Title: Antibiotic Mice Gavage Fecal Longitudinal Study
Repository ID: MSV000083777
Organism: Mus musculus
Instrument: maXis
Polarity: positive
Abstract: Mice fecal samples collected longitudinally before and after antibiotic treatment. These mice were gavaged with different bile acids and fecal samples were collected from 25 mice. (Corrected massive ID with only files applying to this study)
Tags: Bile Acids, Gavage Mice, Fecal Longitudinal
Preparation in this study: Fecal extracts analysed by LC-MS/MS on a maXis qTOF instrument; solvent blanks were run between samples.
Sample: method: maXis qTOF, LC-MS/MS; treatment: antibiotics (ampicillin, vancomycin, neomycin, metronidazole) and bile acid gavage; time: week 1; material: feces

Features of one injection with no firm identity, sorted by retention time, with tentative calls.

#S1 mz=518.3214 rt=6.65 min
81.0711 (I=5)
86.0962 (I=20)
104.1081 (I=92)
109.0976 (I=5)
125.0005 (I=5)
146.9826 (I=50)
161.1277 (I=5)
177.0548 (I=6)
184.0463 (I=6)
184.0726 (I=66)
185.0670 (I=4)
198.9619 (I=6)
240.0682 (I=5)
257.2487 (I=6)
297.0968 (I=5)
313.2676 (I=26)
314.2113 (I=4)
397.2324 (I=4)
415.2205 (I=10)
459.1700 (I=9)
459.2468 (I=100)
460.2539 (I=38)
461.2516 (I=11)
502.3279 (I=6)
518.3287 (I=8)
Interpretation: Tentatively the lipid LPC 16:0 (C24H50NO7P, [M+Na]+).
Peak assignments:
  86.0962 C5H12N+
  146.9826 C4H4O4P+
  177.0548 C10H9O3+
  397.2324 C18H38O7P+
  415.2205 C19H37NaO6P+
  459.2468 C21H41NaO7P+ loss of C3H9N

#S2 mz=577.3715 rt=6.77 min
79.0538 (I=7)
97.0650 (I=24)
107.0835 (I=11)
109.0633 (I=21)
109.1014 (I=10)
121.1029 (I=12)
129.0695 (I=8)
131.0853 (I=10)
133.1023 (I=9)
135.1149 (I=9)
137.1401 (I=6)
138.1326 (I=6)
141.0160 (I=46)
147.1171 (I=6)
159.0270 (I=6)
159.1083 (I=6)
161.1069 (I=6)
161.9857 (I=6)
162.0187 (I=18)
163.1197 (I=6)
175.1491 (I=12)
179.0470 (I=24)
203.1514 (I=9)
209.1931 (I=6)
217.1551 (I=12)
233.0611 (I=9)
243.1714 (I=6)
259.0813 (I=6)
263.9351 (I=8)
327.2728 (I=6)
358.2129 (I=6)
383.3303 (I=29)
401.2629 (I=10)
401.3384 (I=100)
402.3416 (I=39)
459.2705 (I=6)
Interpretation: The ion is C33H53O8+. A better scan would help confirm this.

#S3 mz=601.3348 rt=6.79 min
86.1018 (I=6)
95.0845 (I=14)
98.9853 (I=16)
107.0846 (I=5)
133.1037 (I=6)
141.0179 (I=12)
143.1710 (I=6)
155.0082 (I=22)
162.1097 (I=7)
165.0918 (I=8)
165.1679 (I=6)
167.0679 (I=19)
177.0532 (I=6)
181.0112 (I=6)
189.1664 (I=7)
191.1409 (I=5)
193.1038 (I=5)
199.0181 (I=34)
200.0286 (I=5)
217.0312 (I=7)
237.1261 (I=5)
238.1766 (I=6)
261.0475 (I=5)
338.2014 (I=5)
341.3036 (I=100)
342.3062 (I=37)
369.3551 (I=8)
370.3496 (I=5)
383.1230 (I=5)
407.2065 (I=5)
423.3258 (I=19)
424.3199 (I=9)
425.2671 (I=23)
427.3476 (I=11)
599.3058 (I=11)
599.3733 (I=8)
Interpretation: Fragments with one fitting formula: 107.0846 C8H11+, 95.0845 C7H11+.

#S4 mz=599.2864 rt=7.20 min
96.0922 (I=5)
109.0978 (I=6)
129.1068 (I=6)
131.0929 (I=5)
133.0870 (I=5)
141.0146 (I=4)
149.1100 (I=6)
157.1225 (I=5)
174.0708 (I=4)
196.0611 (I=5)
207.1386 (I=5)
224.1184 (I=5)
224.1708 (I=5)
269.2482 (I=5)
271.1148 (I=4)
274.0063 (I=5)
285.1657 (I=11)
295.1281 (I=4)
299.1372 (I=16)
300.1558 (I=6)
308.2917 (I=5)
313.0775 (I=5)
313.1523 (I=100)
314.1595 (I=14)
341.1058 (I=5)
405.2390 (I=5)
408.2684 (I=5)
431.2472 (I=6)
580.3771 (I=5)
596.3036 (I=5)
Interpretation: C34H39N4O6+; most likely C34H38N4O6 as [M+H]+. No structure assigned. Likely class: Tetrapyrroles and derivatives. A better scan would help confirm this.
Peak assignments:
  131.0929 C4H11N4O+
  157.1225 C9H17O2+
  285.1657 C13H23N3O4+•
  295.1281 C14H19N2O5+
  299.1372 C17H19N2O3+
  313.1523 C18H21N2O3+
  314.1595 C15H24NO6+
  408.2684 C30H34N+
  431.2472 C31H31N2+
Chance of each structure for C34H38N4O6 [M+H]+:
  C=CC1=C(C)C(=O)NC1=Cc1[nH]c(C(C)c2[nH]c(C=C3NC(=O)C(C)=C3C=C)c(C)c2CCC(=O)O)c(CCC(=O)O)c1C, p=6%
  C=CC1=C(C)C(=Cc2[nH]c(Cc3[nH]c(C=C4NC(=O)C(C)=C4C=C)c(C)c3CCC(=O)O)c(CCC(=O)OC)c2C)NC1=O, p=4%
  C=CC1=C(C)C(=Cc2[nH]c(Cc3[nH]c(C=C4NC(=O)C(C)=C4C=C)c(C)c3CCC(=O)OC)c(CCC(=O)O)c2C)NC1=O, p=4%
  C=CC1=C(C)C(=O)NC1=Cc1[nH]c(Cc2[nH]c(C=C3NC(=O)C(C)=C3C=C)c(C)c2CCC(=O)OC)c(CCC(=O)O)c1C, p=3%
  something else, p=83%

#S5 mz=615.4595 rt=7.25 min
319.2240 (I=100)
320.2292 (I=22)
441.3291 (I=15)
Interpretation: Best ion formula, uncertain: C36H64NaO6+.

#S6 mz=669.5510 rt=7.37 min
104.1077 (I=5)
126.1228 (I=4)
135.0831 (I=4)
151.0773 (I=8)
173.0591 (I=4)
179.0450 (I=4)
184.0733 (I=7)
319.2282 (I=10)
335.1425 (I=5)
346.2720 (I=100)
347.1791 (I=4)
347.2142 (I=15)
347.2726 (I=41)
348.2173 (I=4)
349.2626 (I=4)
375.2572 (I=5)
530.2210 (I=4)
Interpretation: Best ion formula, uncertain: C40H74N2NaO4+.
Peak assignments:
  173.0591 C11H9O2+
  184.0733 C10H11NNaO+
  349.2626 C24H33N2+

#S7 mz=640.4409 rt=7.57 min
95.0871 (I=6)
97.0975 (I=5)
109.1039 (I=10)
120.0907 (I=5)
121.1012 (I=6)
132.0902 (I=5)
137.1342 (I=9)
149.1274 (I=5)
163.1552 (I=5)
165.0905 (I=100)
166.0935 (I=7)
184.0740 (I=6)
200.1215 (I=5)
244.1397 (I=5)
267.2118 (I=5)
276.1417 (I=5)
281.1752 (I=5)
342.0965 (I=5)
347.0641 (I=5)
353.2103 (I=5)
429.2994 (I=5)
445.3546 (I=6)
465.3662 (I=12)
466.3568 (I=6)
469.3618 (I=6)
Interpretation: C35H62NO9+; most likely C35H58O9 as [M+NH4]+. No structure assigned. Likely class: Prenol lipids.
Peak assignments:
  121.1012 C9H13+
  165.0905 C10H13O2+
  184.0740 C12H10NO+
  276.1417 C12H22NO6+
  281.1752 C16H25O4+

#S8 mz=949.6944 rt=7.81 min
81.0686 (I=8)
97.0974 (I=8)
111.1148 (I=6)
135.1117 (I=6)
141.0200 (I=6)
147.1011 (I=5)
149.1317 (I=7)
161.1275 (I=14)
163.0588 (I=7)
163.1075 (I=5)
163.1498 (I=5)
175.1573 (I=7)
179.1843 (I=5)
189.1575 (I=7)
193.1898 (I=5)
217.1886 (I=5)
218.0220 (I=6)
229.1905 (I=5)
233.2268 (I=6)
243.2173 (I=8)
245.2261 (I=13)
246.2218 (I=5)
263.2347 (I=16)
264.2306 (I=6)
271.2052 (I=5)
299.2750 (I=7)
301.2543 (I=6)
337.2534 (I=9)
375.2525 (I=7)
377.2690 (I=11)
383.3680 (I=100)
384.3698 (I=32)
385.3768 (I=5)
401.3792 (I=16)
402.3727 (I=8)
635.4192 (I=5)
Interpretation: Fragments with one fitting formula: 149.1317 C11H17+, 135.1117 C5H15N2O2+.

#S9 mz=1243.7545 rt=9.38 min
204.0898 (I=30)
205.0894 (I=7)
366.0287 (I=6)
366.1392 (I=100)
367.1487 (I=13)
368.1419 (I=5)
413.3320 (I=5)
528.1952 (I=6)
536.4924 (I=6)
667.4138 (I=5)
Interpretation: Best ion formula, uncertain: C60H111N2O24+. A better scan would help confirm this.
Peak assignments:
  204.0898 C11H12N2O2+•
  366.0287 C11H12NO13+
  366.1392 C14H24NO10+
Chance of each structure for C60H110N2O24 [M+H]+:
  GA1 t18:0/16:1, CCCCCCCCCC=CCCCCC(=O)NC(COC1OC(CO)C(OC2OC(CO)C(OC3OC(CO)C(O)C(OC4OC(CO)C(O)C(O)C4O)C3NC(C)=O)C(O)C2O)C(O)C1O)C(O)C(O)CCCCCCCCCCCCCC, p=11%
  Gb4Cer t18:0/16:1, CCCCCCC=CCCCCCCCC(=O)NC(COC1OC(CO)C(OC2OC(CO)C(OC3OC(CO)C(O)C(OC4OC(CO)C(O)C(O)C4NC(C)=O)C3O)C(O)C2O)C(O)C1O)C(O)C(O)CCCCCCCCCCCCCC, p=7%
  iGb4Cer t18:0/16:1, CCCCCCC=CCCCCCCCC(=O)NC(COC1OC(CO)C(OC2OC(CO)C(O)C(OC3OC(CO)C(O)C(OC4OC(CO)C(O)C(O)C4NC(C)=O)C3O)C2O)C(O)C1O)C(O)C(O)CCCCCCCCCCCCCC, p=3%
  something else, p=79%

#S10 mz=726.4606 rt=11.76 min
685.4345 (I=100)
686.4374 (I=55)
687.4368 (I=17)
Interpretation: Formula candidates: C35H68NO14+, score 0.10.
